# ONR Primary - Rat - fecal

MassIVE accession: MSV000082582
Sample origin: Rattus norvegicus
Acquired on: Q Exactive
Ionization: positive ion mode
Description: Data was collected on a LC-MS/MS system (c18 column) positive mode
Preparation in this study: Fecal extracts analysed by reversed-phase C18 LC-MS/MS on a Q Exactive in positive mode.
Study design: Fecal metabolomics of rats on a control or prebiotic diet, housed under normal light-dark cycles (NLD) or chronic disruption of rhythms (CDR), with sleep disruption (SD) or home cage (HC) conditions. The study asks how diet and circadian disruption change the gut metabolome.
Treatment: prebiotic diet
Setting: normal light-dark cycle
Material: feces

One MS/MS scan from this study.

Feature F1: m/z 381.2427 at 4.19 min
105.070	7	C8H9+
107.085	11	C8H11+
109.101	15	C8H13+
121.102	12	C9H13+
131.086	15	C10H11+
135.081	25	C9H11O+
145.101	7	C11H13+
147.117	7	C11H15+
155.086	7	C12H11+
157.101	15	C12H13+
171.117	19	C13H15+
253.196	17	C19H25+
254.202	15	C19H26+•
255.139	14	C17H19O2+
299.202	34	C20H27O2+ loss of C5H6O
335.166	20
363.231	25	C25H31O2+ loss of H2O
381.242	100	precursor
-> Tentative composition C25H33O3+. This scan alone may not settle the call. Confidence 0.86.
